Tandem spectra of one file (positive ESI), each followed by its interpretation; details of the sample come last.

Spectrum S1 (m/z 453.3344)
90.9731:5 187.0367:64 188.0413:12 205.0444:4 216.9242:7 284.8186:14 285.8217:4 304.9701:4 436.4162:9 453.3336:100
Best ion formula, uncertain: C30H45O3+. This scan alone may not settle the call. It comes off at 9.1 min.

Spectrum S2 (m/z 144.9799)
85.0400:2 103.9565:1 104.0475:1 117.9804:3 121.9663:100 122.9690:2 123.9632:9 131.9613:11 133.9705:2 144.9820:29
Reads as inorganic or metal-containing ion. It comes off at 9.2 min.

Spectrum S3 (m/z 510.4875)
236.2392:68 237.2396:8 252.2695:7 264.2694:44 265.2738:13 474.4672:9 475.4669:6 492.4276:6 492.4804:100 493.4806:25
Ion C32H64NO3+, likely [M+H]+ of C32H63NO3; structure open. Class: Sphingolipids. This scan alone may not settle the call. It comes off at 9.2 min.

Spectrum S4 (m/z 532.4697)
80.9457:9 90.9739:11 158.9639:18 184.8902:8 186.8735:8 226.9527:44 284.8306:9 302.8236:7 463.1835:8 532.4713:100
The ion is C32H63NNaO3+. Another ion of the same compound would help confirm this. It comes off at 9.2 min.

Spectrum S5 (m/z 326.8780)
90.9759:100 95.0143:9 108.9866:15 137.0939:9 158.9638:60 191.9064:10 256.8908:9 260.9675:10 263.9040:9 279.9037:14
Reads as salt cluster ion (C2H4O4Cl2F3Na3K+). This scan alone may not settle the call. It comes off at 9.2 min.

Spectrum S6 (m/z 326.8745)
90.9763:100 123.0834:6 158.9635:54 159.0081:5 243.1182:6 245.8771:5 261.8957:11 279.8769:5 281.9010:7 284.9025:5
Reads as inorganic or metal-containing ion. It comes off at 9.3 min.

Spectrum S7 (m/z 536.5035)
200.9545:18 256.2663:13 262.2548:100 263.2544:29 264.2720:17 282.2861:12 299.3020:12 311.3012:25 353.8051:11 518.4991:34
Ion C34H66NO3+, likely [M+H]+ of C34H65NO3; structure open. Much of the strong signal is not assigned to this ion. It comes off at 9.3 min.

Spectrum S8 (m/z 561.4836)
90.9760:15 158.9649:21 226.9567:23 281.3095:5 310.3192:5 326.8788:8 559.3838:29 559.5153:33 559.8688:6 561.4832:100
The ion is C34H66NaO4+. Another ion of the same compound would help confirm this. It comes off at 9.3 min.

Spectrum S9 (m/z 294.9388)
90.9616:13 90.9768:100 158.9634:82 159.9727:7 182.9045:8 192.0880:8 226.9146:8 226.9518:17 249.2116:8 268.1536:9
Reads as salt cluster ion (C4O4F6Na3+). It comes off at 9.3 min.

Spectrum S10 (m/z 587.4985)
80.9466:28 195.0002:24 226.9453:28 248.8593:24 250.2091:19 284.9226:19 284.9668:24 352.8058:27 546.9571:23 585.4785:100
Best ion formula, uncertain: C36H68NaO4+. This scan alone may not settle the call. It comes off at 9.3 min.

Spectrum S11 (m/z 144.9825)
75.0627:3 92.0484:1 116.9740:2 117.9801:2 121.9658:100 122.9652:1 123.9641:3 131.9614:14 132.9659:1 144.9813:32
Reads as inorganic or metal-containing ion. It comes off at 9.3 min.

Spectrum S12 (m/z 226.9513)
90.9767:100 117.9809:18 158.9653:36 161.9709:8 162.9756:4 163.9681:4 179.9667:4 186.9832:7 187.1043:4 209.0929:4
Reads as inorganic or metal-containing ion. It comes off at 9.4 min.

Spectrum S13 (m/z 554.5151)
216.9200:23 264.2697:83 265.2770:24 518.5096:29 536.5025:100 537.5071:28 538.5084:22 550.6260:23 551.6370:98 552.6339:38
Mass differences fit H2O to 536.5025. Probably Cer 34:1;O3, C34H67NO4, as [M+H]+. It comes off at 9.4 min.

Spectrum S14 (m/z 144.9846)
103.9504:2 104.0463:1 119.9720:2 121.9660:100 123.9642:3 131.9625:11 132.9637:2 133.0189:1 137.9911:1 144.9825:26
Reads as inorganic or metal-containing ion. It comes off at 9.4 min.

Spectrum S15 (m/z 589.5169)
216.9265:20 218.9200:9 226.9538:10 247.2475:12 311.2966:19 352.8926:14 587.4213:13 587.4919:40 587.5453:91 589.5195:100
Best ion formula, uncertain: C36H70NaO4+. This scan alone may not settle the call. It comes off at 9.4 min.

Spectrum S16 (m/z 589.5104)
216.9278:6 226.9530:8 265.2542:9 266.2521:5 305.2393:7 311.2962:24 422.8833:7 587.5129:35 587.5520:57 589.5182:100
Not annotated. It comes off at 9.5 min.

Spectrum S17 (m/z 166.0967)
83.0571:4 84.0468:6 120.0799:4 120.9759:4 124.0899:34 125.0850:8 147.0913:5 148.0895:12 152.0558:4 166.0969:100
Best ion formula, uncertain: C8H12N3O+. This scan alone may not settle the call. It comes off at 9.5 min.

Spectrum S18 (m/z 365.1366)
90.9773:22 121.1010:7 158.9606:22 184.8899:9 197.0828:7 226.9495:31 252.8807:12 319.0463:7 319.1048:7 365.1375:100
Best ion formula, uncertain: C20H22NaO5+. This scan alone may not settle the call. It comes off at 9.5 min.

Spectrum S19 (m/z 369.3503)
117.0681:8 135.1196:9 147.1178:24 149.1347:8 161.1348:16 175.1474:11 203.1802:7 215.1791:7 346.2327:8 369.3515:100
The ion is C27H45+. This scan alone may not settle the call. It comes off at 9.5 min.

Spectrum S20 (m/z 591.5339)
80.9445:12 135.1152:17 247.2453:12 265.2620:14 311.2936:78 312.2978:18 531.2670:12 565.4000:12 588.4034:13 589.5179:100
Best ion formula, uncertain: C38H71O4+. It comes off at 9.5 min.

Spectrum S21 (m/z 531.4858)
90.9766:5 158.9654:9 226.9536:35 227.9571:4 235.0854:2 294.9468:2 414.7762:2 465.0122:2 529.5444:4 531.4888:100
The ion is C32H64N2NaO2+. Another ion of the same compound would help confirm this. It comes off at 9.6 min.

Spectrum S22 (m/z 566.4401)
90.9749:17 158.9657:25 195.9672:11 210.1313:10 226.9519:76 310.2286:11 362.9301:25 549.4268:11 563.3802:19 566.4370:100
Best ion formula, uncertain: C33H60NO6+. This scan alone may not settle the call. Much of the strong signal is not assigned to this ion. It comes off at 9.6 min.

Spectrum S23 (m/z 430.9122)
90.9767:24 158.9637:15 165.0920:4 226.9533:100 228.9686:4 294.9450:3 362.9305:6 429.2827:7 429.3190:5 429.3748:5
Reads as inorganic or metal-containing ion. It comes off at 9.6 min.

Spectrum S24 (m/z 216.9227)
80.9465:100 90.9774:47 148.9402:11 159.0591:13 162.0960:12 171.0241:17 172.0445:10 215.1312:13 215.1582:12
Reads as salt cluster ion (C2H2O4ClNa4+). It comes off at 9.7 min.

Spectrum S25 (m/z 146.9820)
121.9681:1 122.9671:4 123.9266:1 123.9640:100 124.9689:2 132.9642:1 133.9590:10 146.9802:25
Reads as inorganic or metal-containing ion. It comes off at 9.7 min.

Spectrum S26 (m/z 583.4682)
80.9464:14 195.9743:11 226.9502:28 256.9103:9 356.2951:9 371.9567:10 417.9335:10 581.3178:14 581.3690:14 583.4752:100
Best ion formula, uncertain: C36H64NaO4+. Another ion of the same compound would help confirm this. It comes off at 9.7 min.

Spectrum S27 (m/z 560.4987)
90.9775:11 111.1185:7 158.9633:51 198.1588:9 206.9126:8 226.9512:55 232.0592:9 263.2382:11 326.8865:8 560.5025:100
The ion is C34H67NNaO3+. Another ion of the same compound would help confirm this. It comes off at 9.7 min.

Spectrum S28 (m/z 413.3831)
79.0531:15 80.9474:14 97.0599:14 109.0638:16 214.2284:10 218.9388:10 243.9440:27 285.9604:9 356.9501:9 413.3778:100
Not annotated. It comes off at 9.7 min.

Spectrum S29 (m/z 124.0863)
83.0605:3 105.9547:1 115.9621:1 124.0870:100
Best ion formula, uncertain: C6H10N3+. It comes off at 9.8 min.

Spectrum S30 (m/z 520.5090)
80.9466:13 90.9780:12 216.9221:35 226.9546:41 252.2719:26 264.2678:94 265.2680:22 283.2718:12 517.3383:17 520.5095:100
The ion is C34H66NO2+. It comes off at 9.8 min.

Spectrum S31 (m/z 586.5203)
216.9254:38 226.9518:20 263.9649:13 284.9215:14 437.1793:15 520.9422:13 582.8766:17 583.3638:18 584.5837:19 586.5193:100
The ion is C36H69NNaO3+. Another ion of the same compound would help confirm this. Much of the strong signal is not assigned to this ion. It comes off at 9.8 min.

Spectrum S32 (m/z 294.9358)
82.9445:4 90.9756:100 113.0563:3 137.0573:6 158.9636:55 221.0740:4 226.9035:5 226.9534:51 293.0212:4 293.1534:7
Reads as inorganic or metal-containing ion. It comes off at 9.8 min.

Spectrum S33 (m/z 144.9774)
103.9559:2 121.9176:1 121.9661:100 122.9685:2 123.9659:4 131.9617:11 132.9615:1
Reads as inorganic or metal-containing ion. It comes off at 9.8 min.

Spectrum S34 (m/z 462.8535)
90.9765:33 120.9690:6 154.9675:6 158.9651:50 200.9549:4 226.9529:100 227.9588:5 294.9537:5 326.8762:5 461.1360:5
Reads as inorganic or metal-containing ion. It comes off at 9.8 min.

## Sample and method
Sample origin: Homo sapiens
Mass spectrometer: impact
Preparation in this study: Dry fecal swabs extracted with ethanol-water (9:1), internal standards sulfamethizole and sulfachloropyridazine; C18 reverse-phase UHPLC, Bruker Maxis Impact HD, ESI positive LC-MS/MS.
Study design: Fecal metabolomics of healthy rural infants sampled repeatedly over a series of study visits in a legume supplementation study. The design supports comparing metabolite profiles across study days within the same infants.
Material: feces
Clinical group: healthy
Time: day 12
Extract: ethanol-water (9:1)
Method: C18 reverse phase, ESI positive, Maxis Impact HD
Title: Malawi Legume Study
Tags: Stool, metabolomics
MassIVE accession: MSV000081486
